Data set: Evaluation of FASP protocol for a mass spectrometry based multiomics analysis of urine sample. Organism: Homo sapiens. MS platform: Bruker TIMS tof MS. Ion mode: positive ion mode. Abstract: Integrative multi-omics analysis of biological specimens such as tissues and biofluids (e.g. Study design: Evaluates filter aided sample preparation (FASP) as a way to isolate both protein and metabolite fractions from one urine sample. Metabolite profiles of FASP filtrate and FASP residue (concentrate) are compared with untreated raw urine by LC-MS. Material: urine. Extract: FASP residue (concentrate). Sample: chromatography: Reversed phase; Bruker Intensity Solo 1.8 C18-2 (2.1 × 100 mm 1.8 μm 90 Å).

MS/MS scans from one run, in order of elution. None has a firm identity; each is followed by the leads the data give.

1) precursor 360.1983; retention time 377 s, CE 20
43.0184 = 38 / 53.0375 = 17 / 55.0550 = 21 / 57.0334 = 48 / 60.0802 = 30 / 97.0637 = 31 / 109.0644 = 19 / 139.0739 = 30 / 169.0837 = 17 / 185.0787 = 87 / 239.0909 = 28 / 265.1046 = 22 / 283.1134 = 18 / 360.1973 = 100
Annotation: Ion formula probably C17H30NO7+.
Annotated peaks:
  43.0184 = C2H3O+
  53.0375 = C4H5+
  57.0334 = C3H5O+
  60.0802 = C3H10N+
  97.0637 = C6H9O+
  109.0644 = C7H9O+
  139.0739 = C8H11O2+
  169.0837 = C9H13O3+ (C8H17NO4 lost)
  185.0787 = C9H13O4+ (C8H17NO3 lost)
  265.1046 = C14H17O5+ (C3H13NO2 lost)
  360.1973 = C17H30NO7+ precursor

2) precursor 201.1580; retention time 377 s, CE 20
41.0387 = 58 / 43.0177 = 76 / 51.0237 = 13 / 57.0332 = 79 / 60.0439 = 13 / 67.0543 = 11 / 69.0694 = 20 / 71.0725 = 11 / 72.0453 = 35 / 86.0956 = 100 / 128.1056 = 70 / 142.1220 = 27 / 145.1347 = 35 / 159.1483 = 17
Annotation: Tentatively CCC(=O)NCCCCCNC(C)=O or a related isomer (C10H20N2O2, [M+H]+). This structure is predicted, not taken from a compound database.
Annotated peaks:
  41.0387 = C3H5+ (C7H16N2O2 lost)
  43.0177 = C2H3O+ (C8H18N2O lost)
  57.0332 = C3H5O+ (C7H16N2O lost)
  60.0439 = C2H6NO+ (C8H15NO lost)
  67.0543 = C5H7+ (C5H14N2O2 lost)
  69.0694 = C5H9+ (C5H12N2O2 lost)
  86.0956 = C5H12N+ (C5H9NO2 lost)
  128.1056 = C7H14NO+ (C3H7NO lost)
  142.1220 = C8H16NO+ (C2H5NO lost)
  159.1483 = C8H19N2O+ (C2H2O lost)
Structure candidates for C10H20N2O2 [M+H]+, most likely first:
  0.84 CCC(=O)NCCCCCNC(C)=O (in silico)
  0.16 none of these

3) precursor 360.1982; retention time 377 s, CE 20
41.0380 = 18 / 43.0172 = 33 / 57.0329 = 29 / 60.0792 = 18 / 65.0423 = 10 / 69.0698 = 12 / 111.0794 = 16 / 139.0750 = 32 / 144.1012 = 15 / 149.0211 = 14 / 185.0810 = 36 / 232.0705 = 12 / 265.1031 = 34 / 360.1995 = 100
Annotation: Ion formula probably C17H30NO7+. A better scan would help confirm this.
Annotated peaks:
  41.0380 = C3H5+
  43.0172 = C2H3O+
  57.0329 = C3H5O+
  69.0698 = C5H9+
  111.0794 = C7H11O+
  139.0750 = C8H11O2+
  144.1012 = C7H14NO2+
  360.1995 = C17H30NO7+ precursor

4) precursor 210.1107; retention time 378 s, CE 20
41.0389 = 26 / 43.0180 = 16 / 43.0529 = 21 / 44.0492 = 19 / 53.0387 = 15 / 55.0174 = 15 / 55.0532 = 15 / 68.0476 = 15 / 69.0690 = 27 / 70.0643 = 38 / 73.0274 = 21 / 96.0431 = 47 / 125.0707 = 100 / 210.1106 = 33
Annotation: Ion formula probably C11H16NO3+.
Annotated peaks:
  41.0389 = C3H5+ (C8H11NO3 lost)
  43.0180 = C2H3O+ (C9H13NO2 lost)
  43.0529 = C3H7+ (C8H9NO3 lost)
  44.0492 = C2H6N+ (C9H10O3 lost)
  53.0387 = C4H5+ (C7H11NO3 lost)
  55.0174 = C3H3O+ (C8H13NO2 lost)
  55.0532 = C4H7+ (C7H9NO3 lost)
  69.0690 = C5H9+ (C6H7NO3 lost)
  70.0643 = C4H8N+ (C7H8O3 lost)
  73.0274 = C3H5O2+ (C8H11NO lost)
  96.0431 = C5H6NO+ (C6H10O2 lost)
  210.1106 = C11H16NO3+ precursor

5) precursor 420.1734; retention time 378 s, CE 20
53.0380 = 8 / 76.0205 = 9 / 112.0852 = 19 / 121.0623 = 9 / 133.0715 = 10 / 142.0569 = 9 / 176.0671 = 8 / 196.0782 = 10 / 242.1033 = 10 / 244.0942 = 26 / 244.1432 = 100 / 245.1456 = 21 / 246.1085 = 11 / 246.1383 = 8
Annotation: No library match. No confident formula. Losses from the precursor: C6H8O6 to 244.1432. Small ions: 53.0380 C4H5+.

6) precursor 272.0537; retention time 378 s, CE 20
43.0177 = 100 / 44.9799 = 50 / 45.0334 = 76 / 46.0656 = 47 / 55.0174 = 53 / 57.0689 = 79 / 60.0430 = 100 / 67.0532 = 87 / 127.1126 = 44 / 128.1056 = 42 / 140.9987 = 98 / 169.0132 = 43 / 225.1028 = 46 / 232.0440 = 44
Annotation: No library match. No confident formula. Small ions: 67.0532 C5H7+, 57.0689 C4H9+, 55.0174 C3H3O+, 45.0334 C2H5O+, 43.0177 C2H3O+.

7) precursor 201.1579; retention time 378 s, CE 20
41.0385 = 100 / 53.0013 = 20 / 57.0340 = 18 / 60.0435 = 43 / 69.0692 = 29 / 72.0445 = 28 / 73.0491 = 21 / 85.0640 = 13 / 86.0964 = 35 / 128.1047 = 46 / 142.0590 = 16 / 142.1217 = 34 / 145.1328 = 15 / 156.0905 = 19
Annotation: Tentatively CCC(=O)NCCCCCNC(C)=O or a related isomer (C10H20N2O2, [M+H]+). This structure is predicted, not taken from a compound database. Likely class: Carboxylic acids and derivatives.
Annotated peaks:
  41.0385 = C3H5+ (C7H16N2O2 lost)
  53.0013 = C3HO+ (C7H20N2O lost)
  57.0340 = C3H5O+ (C7H16N2O lost)
  60.0435 = C2H6NO+ (C8H15NO lost)
  69.0692 = C5H9+ (C5H12N2O2 lost)
  72.0445 = C3H6NO+ (C7H15NO lost)
  85.0640 = C5H9O+ (C5H12N2O lost)
  86.0964 = C5H12N+ (C5H9NO2 lost)
  142.1217 = C8H16NO+ (C2H5NO lost)
  145.1328 = C7H17N2O+ (C3H4O lost)
Structure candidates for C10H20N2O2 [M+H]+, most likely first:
  0.81 CCC(=O)NCCCCCNC(C)=O (in silico)
  0.19 none of these

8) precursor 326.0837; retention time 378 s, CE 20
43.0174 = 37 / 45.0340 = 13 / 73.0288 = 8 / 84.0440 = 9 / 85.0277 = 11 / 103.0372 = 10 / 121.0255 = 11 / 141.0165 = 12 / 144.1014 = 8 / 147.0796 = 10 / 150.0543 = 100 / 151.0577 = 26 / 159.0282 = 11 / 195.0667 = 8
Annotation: Ion formula probably C14H16NO8+.
Annotated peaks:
  43.0174 = C2H3O+
  45.0340 = C2H5O+
  73.0288 = C3H5O2+
  84.0440 = C4H6NO+
  85.0277 = C4H5O2+
  103.0372 = C4H7O3+
  141.0165 = C6H5O4+ (C8H11NO4 lost)
  147.0796 = C10H11O+ (C4H5NO7 lost)
  150.0543 = C8H8NO2+ (C6H8O6 lost)
  159.0282 = C6H7O5+ (C8H9NO3 lost)

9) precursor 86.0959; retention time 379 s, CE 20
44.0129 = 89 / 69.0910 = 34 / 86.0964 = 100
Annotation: Ion formula C5H12N+; adduct and structure open. A better scan would help confirm this.

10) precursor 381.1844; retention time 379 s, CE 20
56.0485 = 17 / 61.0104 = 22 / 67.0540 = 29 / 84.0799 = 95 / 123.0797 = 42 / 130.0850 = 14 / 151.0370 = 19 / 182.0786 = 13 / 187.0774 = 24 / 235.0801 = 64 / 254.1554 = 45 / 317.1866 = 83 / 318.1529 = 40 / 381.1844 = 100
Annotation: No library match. No confident formula. Small ions: 130.0850 C6H12NO2+, 123.0797 C8H11O+, 84.0799 C5H10N+, 67.0540 C5H7+.

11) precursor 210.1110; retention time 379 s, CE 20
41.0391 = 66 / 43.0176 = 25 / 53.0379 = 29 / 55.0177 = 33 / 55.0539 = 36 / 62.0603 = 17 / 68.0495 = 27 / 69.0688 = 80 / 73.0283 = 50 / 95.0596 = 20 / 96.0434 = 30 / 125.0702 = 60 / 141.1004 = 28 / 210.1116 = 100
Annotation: Ion formula probably C11H16NO3+.
Annotated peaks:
  41.0391 = C3H5+ (C8H11NO3 lost)
  43.0176 = C2H3O+ (C9H13NO2 lost)
  53.0379 = C4H5+ (C7H11NO3 lost)
  55.0177 = C3H3O+ (C8H13NO2 lost)
  55.0539 = C4H7+ (C7H9NO3 lost)
  62.0603 = C2H8NO+ (C9H8O2 lost)
  68.0495 = C4H6N+ (C7H10O3 lost)
  69.0688 = C5H9+ (C6H7NO3 lost)
  73.0283 = C3H5O2+ (C8H11NO lost)
  96.0434 = C5H6NO+ (C6H10O2 lost)
  210.1116 = C11H16NO3+ precursor

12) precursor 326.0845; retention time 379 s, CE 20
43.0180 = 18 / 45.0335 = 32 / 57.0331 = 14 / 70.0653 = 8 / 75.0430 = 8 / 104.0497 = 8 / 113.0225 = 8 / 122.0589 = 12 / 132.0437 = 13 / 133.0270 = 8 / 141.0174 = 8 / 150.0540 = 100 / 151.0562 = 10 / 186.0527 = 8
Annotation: Ion formula probably C14H16NO8+.
Annotated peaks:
  43.0180 = C2H3O+
  45.0335 = C2H5O+
  57.0331 = C3H5O+
  70.0653 = C4H8N+
  75.0430 = C3H7O2+
  104.0497 = C7H6N+
  113.0225 = C5H5O3+
  122.0589 = C7H8NO+
  132.0437 = C8H6NO+ (C6H10O7 lost)
  133.0270 = C8H5O2+ (C6H11NO6 lost)
  141.0174 = C6H5O4+ (C8H11NO4 lost)
  150.0540 = C8H8NO2+ (C6H8O6 lost)
  186.0527 = C11H8NO2+ (C3H8O6 lost)

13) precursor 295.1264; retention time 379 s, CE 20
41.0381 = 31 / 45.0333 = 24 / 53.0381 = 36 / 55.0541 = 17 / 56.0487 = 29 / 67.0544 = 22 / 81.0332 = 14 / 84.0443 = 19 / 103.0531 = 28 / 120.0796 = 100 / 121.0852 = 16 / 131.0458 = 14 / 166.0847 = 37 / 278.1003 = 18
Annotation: Likely Glutamylphenylalanine, NC(CCC(=O)NC(Cc1ccccc1)C(=O)O)C(=O)O (C14H18N2O5, [M+H]+).
Annotated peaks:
  41.0381 = C3H5+
  45.0333 = C2H5O+
  53.0381 = C4H5+
  55.0541 = C4H7+
  56.0487 = C3H6N+
  67.0544 = C5H7+
  81.0332 = C5H5O+
  84.0443 = C4H6NO+
  103.0531 = C8H7+ (C6H12N2O5 lost)
  120.0796 = C8H10N+ phenylalanine immonium
  166.0847 = C9H12NO2+ from *NC(Cc1ccccc1)C(=O)O
  278.1003 = C14H16NO5+ (NH3 lost)
Structure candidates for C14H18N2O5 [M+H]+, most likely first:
  0.78 Glutamylphenylalanine, NC(CCC(=O)NC(Cc1ccccc1)C(=O)O)C(=O)O
  0.22 none of these

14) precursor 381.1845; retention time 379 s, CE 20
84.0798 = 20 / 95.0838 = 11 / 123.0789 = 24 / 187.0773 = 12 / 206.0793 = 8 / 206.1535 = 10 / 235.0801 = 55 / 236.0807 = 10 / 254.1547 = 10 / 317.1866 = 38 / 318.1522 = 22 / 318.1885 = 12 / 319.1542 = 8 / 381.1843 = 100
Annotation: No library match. No confident formula. Small ions: 84.0798 C5H10N+.

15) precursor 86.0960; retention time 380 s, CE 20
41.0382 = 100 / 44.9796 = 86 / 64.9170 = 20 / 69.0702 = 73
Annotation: Ion formula probably C5H12N+. Possibly formed in the source.
Annotated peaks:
  41.0382 = C3H5+ (C2H7N lost)
  69.0702 = C5H9+ (NH3 lost)

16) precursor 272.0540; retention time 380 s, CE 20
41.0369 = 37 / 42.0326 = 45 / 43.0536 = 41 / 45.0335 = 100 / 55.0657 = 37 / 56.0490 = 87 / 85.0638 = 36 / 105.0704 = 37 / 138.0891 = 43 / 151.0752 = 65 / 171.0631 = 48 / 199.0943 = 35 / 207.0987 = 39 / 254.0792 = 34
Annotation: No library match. No confident formula. Small ions: 56.0490 C3H6N+, 45.0335 C2H5O+, 43.0536 C3H7+.

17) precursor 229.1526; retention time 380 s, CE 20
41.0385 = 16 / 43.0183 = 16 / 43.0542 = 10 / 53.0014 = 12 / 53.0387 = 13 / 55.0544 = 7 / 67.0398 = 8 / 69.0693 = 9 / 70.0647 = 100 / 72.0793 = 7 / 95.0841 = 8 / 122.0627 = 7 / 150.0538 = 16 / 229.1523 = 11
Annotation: Ion formula probably C11H21N2O3+. Likely class: Carboxylic acids and derivatives.
Annotated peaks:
  41.0385 = C3H5+ (C8H16N2O3 lost)
  43.0183 = C2H3O+ (C9H18N2O2 lost)
  43.0542 = C3H7+ (C8H14N2O3 lost)
  53.0014 = C3HO+ (C8H20N2O2 lost)
  53.0387 = C4H5+ (C7H16N2O3 lost)
  55.0544 = C4H7+ (C7H14N2O3 lost)
  69.0693 = C5H9+ (C6H12N2O3 lost)
  70.0647 = C4H8N+ (C7H13NO3 lost)
  72.0793 = C4H10N+ (C7H11NO3 lost)
  95.0841 = C7H11+ (C4H10N2O3 lost)
  229.1523 = C11H21N2O3+ precursor

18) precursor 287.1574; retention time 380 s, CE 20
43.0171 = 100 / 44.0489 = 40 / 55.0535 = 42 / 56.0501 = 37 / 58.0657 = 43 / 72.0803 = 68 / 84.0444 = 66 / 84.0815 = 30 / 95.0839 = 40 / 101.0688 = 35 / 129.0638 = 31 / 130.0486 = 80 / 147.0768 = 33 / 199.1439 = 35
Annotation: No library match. No confident formula. Small ions: 130.0486 C5H8NO3+, 72.0803 C4H10N+, 55.0535 C4H7+, 44.0489 C2H6N+, 43.0171 C2H3O+.

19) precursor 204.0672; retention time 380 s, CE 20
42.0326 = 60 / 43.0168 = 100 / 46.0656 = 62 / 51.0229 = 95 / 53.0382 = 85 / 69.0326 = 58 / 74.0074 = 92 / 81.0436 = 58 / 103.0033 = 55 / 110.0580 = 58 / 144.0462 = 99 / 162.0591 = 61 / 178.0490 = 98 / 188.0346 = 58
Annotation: Ion formula probably C8H14NO3S+. The call may need more than this one scan.
Annotated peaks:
  42.0326 = C2H4N+ (C6H10O3S lost)
  43.0168 = C2H3O+ (C6H11NO2S lost)
  46.0656 = C2H8N+ (C6H6O3S lost)
  51.0229 = C4H3+ (C4H11NO3S lost)
  53.0382 = C4H5+ (C4H9NO3S lost)
  69.0326 = C4H5O+ (C4H9NO2S lost)
  144.0462 = C6H10NOS+ (C2H4O2 lost)

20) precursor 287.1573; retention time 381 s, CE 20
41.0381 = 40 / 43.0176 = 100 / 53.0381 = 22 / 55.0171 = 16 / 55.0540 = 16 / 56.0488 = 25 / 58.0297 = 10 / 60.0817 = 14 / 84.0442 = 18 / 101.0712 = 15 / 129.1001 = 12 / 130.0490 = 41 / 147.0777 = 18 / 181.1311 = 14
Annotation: Ion formula probably C13H23N2O5+.
Annotated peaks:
  41.0381 = C3H5+
  43.0176 = C2H3O+
  53.0381 = C4H5+
  55.0171 = C3H3O+
  55.0540 = C4H7+
  56.0488 = C3H6N+
  84.0442 = C4H6NO+
  101.0712 = C4H9N2O+ (C9H14O4 lost)
  130.0490 = C5H8NO3+ (C8H15NO2 lost)

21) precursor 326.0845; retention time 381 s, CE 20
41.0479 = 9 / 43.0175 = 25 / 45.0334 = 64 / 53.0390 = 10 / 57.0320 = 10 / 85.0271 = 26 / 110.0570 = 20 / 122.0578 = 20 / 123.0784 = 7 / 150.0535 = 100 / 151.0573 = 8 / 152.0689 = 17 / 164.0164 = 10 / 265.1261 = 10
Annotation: Ion formula probably C14H16NO8+.
Annotated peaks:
  43.0175 = C2H3O+
  45.0334 = C2H5O+
  53.0390 = C4H5+
  85.0271 = C4H5O2+
  150.0535 = C8H8NO2+ (C6H8O6 lost)
  152.0689 = C8H10NO2+ (C6H6O6 lost)

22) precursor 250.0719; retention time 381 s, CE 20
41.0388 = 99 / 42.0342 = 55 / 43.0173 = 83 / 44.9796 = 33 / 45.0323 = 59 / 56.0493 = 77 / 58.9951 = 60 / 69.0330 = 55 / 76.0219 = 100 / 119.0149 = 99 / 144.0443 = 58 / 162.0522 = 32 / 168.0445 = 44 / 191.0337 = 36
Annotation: Ion formula probably C9H16NO5S+. The call may need more than this one scan.
Annotated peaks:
  41.0388 = C3H5+
  42.0342 = C2H4N+
  43.0173 = C2H3O+
  44.9796 = CHS+
  45.0323 = C2H5O+
  56.0493 = C3H6N+ (C6H10O5S lost)
  58.9951 = C2H3S+ (C7H13NO5 lost)
  69.0330 = C4H5O+ (C5H11NO4S lost)
  76.0219 = C2H6NS+ (C7H10O5 lost)
  119.0149 = C4H7O2S+ (C5H9NO3 lost)
  144.0443 = C9H6NO+ (H10O4S lost)

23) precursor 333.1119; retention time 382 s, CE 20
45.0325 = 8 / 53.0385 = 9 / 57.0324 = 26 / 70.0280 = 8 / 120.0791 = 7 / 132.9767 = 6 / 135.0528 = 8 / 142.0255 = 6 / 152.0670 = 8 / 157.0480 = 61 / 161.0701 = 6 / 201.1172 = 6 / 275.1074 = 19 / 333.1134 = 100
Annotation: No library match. No confident formula. Small ions: 70.0280 C3H4NO+, 53.0385 C4H5+.

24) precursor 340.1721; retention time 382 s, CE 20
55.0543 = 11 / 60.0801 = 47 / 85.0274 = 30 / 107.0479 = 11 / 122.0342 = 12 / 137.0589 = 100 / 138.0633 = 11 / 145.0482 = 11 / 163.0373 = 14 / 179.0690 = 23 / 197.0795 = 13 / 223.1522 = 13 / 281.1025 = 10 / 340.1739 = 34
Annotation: Ion formula probably C17H26NO6+.
Annotated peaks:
  55.0543 = C4H7+
  60.0801 = C3H10N+
  85.0274 = C4H5O2+
  107.0479 = C7H7O+
  137.0589 = C8H9O2+
  145.0482 = C6H9O4+ (C11H17NO2 lost)
  163.0373 = C9H7O3+ (C8H19NO3 lost)
  179.0690 = C10H11O3+ (C7H15NO3 lost)
  197.0795 = C10H13O4+ (C7H13NO2 lost)
  340.1739 = C17H26NO6+ precursor

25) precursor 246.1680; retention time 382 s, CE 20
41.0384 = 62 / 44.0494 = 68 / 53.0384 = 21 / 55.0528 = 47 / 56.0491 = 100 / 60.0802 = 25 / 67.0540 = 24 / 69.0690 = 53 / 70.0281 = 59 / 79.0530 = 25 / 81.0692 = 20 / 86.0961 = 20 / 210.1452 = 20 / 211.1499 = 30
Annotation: Ion formula probably C12H24NO4+.
Annotated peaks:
  41.0384 = C3H5+
  44.0494 = C2H6N+
  53.0384 = C4H5+ (C8H19NO4 lost)
  55.0528 = C4H7+ (C8H17NO4 lost)
  56.0491 = C3H6N+ (C9H18O4 lost)
  60.0802 = C3H10N+ (C9H14O4 lost)
  67.0540 = C5H7+ (C7H17NO4 lost)
  69.0690 = C5H9+ (C7H15NO4 lost)
  70.0281 = C3H4NO+ (C9H20O3 lost)
  79.0530 = C6H7+ (C6H17NO4 lost)
  81.0692 = C6H9+ (C6H15NO4 lost)
  86.0961 = C5H12N+ (C7H12O4 lost)

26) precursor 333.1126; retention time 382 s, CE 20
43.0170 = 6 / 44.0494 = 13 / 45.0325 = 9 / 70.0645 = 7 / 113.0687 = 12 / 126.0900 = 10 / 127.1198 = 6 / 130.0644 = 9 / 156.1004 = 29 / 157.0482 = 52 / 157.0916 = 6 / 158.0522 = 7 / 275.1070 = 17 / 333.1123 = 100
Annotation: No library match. No confident formula. Small ions: 157.0482 C7H9O4+, 130.0644 C9H8N+, 126.0900 C7H12NO+, 70.0645 C4H8N+, 44.0494 C2H6N+, 43.0170 C2H3O+.

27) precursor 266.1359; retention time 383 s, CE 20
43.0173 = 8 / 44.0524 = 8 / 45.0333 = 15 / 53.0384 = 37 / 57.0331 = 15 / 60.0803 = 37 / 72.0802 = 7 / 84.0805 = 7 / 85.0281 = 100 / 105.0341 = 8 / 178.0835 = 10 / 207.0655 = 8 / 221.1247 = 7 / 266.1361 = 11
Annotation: Ion formula probably C14H20NO4+.
Annotated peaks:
  43.0173 = C2H3O+
  45.0333 = C2H5O+
  53.0384 = C4H5+
  57.0331 = C3H5O+
  60.0803 = C3H10N+
  72.0802 = C4H10N+ (C10H10O4 lost)
  84.0805 = C5H10N+ (C9H10O4 lost)
  85.0281 = C4H5O2+ (C10H15NO2 lost)
  266.1361 = C14H20NO4+ precursor

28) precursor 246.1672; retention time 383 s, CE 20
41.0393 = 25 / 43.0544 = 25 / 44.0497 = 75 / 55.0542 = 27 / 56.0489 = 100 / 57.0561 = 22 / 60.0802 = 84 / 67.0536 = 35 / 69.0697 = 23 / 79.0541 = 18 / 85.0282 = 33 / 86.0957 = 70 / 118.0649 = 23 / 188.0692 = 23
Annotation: Ion formula probably C12H24NO4+.
Annotated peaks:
  41.0393 = C3H5+
  43.0544 = C3H7+
  44.0497 = C2H6N+
  55.0542 = C4H7+ (C8H17NO4 lost)
  56.0489 = C3H6N+ (C9H18O4 lost)
  60.0802 = C3H10N+ (C9H14O4 lost)
  67.0536 = C5H7+ (C7H17NO4 lost)
  69.0697 = C5H9+ (C7H15NO4 lost)
  79.0541 = C6H7+ (C6H17NO4 lost)
  85.0282 = C4H5O2+ (C8H19NO2 lost)
  86.0957 = C5H12N+ (C7H12O4 lost)
  118.0649 = C8H8N+ (C4H16O4 lost)

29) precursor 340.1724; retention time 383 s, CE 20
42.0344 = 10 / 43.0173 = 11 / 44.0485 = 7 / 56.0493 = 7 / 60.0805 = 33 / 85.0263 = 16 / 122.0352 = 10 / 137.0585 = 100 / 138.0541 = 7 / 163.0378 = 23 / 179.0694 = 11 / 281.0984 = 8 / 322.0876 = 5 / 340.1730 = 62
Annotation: Ion formula probably C17H26NO6+.
Annotated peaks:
  42.0344 = C2H4N+
  43.0173 = C2H3O+
  44.0485 = C2H6N+
  56.0493 = C3H6N+
  60.0805 = C3H10N+
  122.0352 = C7H6O2+•
  137.0585 = C8H9O2+
  138.0541 = C7H8NO2+
  163.0378 = C9H7O3+ (C8H19NO3 lost)
  179.0694 = C10H11O3+ (C7H15NO3 lost)
  340.1730 = C17H26NO6+ precursor
